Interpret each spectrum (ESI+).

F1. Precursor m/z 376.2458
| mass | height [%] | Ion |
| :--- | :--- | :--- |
| 136.1116 | 8 | C9H14N+ |
| 137.0886 | 4 |  |
| 155.1045 | 4 | C7H16NaO2+ |
| 166.0495 | 4 | C8H8NO3+ |
| 200.1325 | 6 |  |
| 258.1482 | 5 |  |
| 264.1218 | 22 | C12H19NNaO4+ loss of C8H16 |
| 316.2267 | 17 | C20H30NO2+ loss of H5NaO2 |
| 330.1062 | 4 |  |
| 376.2453 | 100 | precursor |
Annotation: Ion formula probably C20H35NNaO4+. RT 9.0 min.

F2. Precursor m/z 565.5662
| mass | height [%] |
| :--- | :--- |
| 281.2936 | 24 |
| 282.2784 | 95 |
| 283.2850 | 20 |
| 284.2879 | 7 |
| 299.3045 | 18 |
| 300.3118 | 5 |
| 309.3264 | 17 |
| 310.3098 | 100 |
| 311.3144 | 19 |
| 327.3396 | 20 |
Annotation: The ion is C36H73N2O2+. A better scan would help confirm this. RT 9.2 min.

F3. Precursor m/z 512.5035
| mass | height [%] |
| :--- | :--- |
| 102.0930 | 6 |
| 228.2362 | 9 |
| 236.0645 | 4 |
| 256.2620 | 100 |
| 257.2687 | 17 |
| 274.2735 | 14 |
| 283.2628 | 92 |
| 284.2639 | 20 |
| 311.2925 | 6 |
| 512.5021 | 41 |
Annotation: The ion is C32H66NO3+. A better scan would help confirm this. RT 9.3 min.

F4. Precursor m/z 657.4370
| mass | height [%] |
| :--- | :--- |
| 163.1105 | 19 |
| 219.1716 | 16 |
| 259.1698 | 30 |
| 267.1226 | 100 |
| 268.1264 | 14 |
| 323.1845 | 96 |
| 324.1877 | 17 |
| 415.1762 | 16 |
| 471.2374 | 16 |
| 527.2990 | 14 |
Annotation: [M+H]+ of C39H60O8; best candidate, uncertain: CC(C)(C)c1cc(CCC(=O)OCC(CO)(CO)COC(=O)CCc2cc(C(C)(C)C)c(O)c(C(C)(C)C)c2)cc(C(C)(C)C)c1O. RT 9.4 min.

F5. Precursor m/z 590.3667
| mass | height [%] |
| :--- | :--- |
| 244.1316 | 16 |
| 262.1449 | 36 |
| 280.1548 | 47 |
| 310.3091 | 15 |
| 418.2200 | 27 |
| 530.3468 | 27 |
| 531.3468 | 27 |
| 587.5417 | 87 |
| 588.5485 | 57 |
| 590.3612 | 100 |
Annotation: Precursor loses C2H4O2 to 530.3468. RT 9.5 min.

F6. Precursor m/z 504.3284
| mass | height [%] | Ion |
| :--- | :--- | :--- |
| 179.0725 | 13 | C13H9N+• |
| 190.1228 | 17 | C12H16NO+ |
| 236.1285 | 24 | C13H18NO3+ |
| 249.1074 | 13 |  |
| 254.1388 | 15 | C13H20NO4+ |
| 332.1811 | 13 |  |
| 392.2044 | 29 | C19H31NNaO6+ loss of C8H16 |
| 444.3068 | 32 |  |
| 461.2760 | 26 | C24H40NNaO6+• |
| 504.3297 | 100 | precursor |
Annotation: Ion formula probably C27H47NNaO6+. A better scan would help confirm this. RT 9.5 min.

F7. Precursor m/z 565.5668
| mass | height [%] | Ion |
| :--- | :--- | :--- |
| 281.2992 | 17 |  |
| 282.2794 | 94 | C18H36NO+ |
| 283.2832 | 24 |  |
| 299.3063 | 11 | C18H39N2O+ |
| 309.3252 | 14 |  |
| 310.3098 | 100 | C20H40NO+ |
| 311.3134 | 13 |  |
| 327.3388 | 19 |  |
| 328.3391 | 4 |  |
| 563.3831 | 3 |  |
Annotation: [M+H]+ of C36H72N2O2; probably N-[2-(hexadecanoylamino)ethyl]octadecanamide, CCCCCCCCCCCCCCCCCC(=O)NCCNC(=O)CCCCCCCCCCCCCCC or a near isomer. Likely class: Fatty Acyls. A better scan would help confirm this. RT 9.7 min.
Ranked candidates for C36H72N2O2 [M+H]+: N-[2-(hexadecanoylamino)ethyl]octadecanamide, CCCCCCCCCCCCCCCCCC(=O)NCCNC(=O)CCCCCCCCCCCCCCC, p=0.73 | none of these, p=0.27

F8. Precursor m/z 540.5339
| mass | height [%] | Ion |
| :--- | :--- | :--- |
| 256.2630 | 100 | C16H34NO+ |
| 257.2663 | 18 |  |
| 274.2708 | 6 |  |
| 282.2805 | 39 | C18H36NO+ |
| 283.2610 | 35 |  |
| 284.2961 | 31 | C18H38NO+ |
| 285.2946 | 10 |  |
| 311.2937 | 81 |  |
| 312.2967 | 26 |  |
| 540.5349 | 81 | precursor |
Annotation: Ion formula probably C34H70NO3+. A better scan would help confirm this. RT 9.8 min.

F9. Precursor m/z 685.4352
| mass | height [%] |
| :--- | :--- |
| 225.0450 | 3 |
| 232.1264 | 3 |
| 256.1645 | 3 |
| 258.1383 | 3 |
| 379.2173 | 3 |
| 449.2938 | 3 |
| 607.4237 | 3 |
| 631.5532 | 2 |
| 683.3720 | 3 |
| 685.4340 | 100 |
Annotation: The ion is C42H63NaO4P+. This ion alone may not settle the call. RT 9.8 min.

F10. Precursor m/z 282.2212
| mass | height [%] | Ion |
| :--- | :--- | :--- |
| 107.0527 | 4 |  |
| 109.1029 | 5 |  |
| 121.0827 | 4 |  |
| 134.0962 | 47 | C9H12N+ loss of C11H16 |
| 144.1420 | 4 |  |
| 150.1313 | 4 |  |
| 211.1389 | 14 |  |
| 220.0667 | 7 |  |
| 240.1377 | 4 |  |
| 282.2219 | 100 | precursor |
Annotation: Likely formula C20H27N ([M+H]+, ion C20H28N+). A better scan would help confirm this. RT 9.9 min.

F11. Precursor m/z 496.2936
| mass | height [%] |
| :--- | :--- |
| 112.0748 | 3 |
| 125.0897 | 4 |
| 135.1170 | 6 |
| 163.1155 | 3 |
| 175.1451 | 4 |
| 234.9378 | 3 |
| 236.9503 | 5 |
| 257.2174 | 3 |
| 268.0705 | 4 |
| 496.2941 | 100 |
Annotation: Ion formula probably C28H44NNaO3P+. This ion alone may not settle the call. RT 9.9 min.

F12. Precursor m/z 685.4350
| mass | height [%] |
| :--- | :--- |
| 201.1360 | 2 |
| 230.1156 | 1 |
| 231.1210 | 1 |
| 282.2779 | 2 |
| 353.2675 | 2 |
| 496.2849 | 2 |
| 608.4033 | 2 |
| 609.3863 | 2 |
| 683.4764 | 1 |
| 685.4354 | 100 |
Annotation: Ion formula probably C42H63NaO4P+. This ion alone may not settle the call. RT 10.0 min.

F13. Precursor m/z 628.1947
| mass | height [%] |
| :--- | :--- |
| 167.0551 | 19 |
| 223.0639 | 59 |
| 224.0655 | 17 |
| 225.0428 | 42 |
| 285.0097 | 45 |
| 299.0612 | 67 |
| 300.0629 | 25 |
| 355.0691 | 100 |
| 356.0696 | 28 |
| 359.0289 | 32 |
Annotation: Reads as siloxane background ion. RT 10.1 min.

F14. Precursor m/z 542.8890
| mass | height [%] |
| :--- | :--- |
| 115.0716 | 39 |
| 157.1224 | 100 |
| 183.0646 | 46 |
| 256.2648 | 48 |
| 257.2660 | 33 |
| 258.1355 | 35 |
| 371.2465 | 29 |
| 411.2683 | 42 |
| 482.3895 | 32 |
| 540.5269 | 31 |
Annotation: Small ions: 157.1224 C9H17O2+. RT 10.2 min.

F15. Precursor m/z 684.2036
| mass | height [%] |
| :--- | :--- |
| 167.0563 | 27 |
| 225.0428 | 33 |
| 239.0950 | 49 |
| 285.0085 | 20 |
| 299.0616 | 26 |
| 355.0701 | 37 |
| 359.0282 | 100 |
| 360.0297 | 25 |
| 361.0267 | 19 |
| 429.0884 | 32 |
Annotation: Reads as siloxane background ion. RT 10.2 min.

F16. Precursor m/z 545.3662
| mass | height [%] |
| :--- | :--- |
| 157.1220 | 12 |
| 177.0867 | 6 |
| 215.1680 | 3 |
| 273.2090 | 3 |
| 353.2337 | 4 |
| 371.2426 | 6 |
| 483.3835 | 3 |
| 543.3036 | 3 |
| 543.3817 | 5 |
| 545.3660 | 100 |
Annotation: Ion formula probably C27H54NaO9+. This ion alone may not settle the call. RT 10.2 min.

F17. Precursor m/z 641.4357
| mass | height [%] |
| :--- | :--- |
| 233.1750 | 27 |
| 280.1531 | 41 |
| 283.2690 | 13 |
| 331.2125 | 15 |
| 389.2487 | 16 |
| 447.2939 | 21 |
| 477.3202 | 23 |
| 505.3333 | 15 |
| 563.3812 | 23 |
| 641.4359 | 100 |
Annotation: Not annotated. RT 10.2 min.

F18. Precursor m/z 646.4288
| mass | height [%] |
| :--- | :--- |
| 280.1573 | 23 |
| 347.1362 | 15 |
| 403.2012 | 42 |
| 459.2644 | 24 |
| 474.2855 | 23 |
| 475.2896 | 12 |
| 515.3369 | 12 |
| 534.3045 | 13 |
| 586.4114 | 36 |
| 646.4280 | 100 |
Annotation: Ion formula probably C35H61NNaO8+. A better scan would help confirm this. RT 10.3 min.

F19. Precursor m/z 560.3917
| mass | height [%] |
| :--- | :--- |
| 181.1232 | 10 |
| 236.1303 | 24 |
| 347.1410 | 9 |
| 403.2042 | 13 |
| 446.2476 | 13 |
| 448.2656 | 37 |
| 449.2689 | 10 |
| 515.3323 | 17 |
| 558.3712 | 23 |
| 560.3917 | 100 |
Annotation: Ion formula probably C31H55NNaO6+. A better scan would help confirm this. RT 10.3 min.

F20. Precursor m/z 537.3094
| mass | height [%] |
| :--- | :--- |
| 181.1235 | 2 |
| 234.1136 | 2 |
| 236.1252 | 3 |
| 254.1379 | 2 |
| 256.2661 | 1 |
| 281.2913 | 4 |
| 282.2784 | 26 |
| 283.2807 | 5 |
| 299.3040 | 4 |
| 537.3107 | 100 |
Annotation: Ion formula probably C31H47NaO4P+. This ion alone may not settle the call. RT 10.3 min.

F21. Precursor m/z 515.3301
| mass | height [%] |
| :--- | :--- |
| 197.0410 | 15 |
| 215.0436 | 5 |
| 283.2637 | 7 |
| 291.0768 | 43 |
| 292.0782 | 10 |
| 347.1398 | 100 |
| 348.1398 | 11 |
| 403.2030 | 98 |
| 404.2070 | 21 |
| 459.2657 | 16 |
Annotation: Likely formula C31H47O4P ([M+H]+, ion C31H48O4P+). RT 10.3 min.

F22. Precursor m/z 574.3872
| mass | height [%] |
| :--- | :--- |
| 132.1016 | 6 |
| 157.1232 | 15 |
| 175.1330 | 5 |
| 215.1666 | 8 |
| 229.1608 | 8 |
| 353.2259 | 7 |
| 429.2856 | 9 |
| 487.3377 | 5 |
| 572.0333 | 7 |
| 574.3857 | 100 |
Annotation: Small ions: 132.1016 C6H14NO2+. RT 10.4 min.

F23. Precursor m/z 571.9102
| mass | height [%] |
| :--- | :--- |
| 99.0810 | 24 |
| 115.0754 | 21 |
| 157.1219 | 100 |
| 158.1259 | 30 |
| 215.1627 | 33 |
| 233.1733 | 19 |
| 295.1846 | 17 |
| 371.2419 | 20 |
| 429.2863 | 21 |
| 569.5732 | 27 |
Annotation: Small ions: 115.0754 C6H11O2+, 99.0810 C6H11O+. RT 10.4 min.

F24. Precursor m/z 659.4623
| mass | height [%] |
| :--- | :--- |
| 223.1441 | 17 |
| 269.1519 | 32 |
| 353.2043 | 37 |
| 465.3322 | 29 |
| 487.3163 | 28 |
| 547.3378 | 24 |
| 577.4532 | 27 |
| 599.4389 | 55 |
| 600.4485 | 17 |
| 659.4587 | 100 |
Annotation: Unknown. RT 10.4 min.

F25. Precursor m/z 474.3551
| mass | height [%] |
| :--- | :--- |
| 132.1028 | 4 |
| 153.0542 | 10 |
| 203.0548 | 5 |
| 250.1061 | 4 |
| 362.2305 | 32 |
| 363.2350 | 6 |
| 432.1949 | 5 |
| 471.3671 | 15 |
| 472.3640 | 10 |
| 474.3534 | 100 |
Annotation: Unknown. RT 10.5 min.

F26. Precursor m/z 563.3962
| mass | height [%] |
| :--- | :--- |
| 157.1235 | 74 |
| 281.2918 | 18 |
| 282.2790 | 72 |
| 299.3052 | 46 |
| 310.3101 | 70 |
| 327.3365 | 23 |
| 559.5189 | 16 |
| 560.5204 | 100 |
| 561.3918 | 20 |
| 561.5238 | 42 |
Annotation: No confident match or formula. RT 10.5 min.

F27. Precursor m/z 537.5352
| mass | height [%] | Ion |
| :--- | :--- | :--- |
| 281.2927 | 18 |  |
| 282.2793 | 100 | C18H36NO+ |
| 283.2813 | 19 |  |
| 284.2879 | 2 |  |
| 299.3045 | 16 |  |
| 300.3087 | 3 |  |
Annotation: [M+H]+ of C34H68N2O2; a weak lead is N-[2-(hexadecanoylamino)ethyl]hexadecanamide, CCCCCCCCCCCCCCCC(=O)NCCNC(=O)CCCCCCCCCCCCCCC or something close to it. A better scan would help confirm this. RT 10.5 min.
Ranked candidates for C34H68N2O2 [M+H]+: N-[2-(hexadecanoylamino)ethyl]hexadecanamide, CCCCCCCCCCCCCCCC(=O)NCCNC(=O)CCCCCCCCCCCCCCC, p=0.70 | none of these, p=0.30

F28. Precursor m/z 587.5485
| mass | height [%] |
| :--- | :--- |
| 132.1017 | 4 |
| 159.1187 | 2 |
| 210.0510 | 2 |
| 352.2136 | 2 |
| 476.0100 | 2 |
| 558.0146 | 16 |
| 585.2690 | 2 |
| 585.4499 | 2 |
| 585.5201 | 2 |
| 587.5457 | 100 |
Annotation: Small ions: 132.1017 C6H14NO2+. RT 10.5 min.

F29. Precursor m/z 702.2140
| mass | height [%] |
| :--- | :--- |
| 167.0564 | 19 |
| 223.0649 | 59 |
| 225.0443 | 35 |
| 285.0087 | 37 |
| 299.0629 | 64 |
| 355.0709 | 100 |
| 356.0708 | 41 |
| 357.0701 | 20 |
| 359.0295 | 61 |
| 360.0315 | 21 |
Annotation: Reads as siloxane background ion. RT 10.6 min.

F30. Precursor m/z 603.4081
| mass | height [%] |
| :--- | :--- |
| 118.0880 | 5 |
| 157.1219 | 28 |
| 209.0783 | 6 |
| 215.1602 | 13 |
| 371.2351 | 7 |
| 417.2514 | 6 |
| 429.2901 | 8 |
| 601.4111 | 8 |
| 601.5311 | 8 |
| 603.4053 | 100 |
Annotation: Ion formula probably C30H60NaO10+. A better scan would help confirm this. RT 10.7 min.

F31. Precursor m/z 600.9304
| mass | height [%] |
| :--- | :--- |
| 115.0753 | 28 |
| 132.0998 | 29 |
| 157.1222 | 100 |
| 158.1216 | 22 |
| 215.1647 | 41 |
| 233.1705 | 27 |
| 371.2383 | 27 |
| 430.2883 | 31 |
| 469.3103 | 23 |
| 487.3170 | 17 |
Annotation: Small ions: 157.1222 C9H17O2+, 115.0753 C6H11O2+. RT 10.7 min.

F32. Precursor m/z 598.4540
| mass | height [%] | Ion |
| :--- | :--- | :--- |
| 117.0927 | 10 |  |
| 132.1008 | 7 |  |
| 157.1233 | 100 | C9H17O2+ |
| 173.1172 | 5 | C9H17O3+ |
| 215.1644 | 18 | C12H23O3+ |
| 273.2057 | 17 | C15H29O4+ |
| 281.1128 | 5 |  |
| 353.2269 | 11 |  |
| 371.2397 | 6 |  |
| 429.2800 | 9 |  |
Annotation: Ion formula probably C30H64NO10+. RT 10.7 min.

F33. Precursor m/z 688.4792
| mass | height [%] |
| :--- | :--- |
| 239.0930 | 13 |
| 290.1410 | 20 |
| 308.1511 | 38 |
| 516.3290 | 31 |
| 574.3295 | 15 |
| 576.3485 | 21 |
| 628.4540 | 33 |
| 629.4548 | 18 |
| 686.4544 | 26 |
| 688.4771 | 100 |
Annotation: Ion formula probably C40H66NO8+. A better scan would help confirm this. RT 10.8 min.

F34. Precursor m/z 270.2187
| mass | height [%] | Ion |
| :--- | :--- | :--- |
| 98.0599 | 12 | C5H8NO+ loss of C9H20N2O |
| 140.1067 | 24 | C8H14NO+ loss of C6H14N2O |
| 167.0732 | 11 |  |
| 167.1171 | 27 |  |
| 168.1015 | 37 | C9H14NO2+ loss of C5H14N2 |
| 169.0830 | 18 |  |
| 207.1480 | 18 |  |
| 225.1604 | 100 | C12H21N2O2+ loss of C2H7N |
| 226.1470 | 41 |  |
| 227.1472 | 11 |  |
Annotation: Ion formula probably C14H28N3O2+. A better scan would help confirm this. RT 10.8 min.

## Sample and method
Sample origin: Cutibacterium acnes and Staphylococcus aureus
Instrument: maXis
This injection: medium: BHI with XAD16; treatment: coculture; method: C18 reversed phase, maXis Q-TOF, ESI positive; material: culture XAD16 extract; setting: anaerobic; extract: methanol-water (4:1); strain: KPA171202 and JE2
Title: C.acnes and S.aureus BHI coculture Pre XAD
Tags: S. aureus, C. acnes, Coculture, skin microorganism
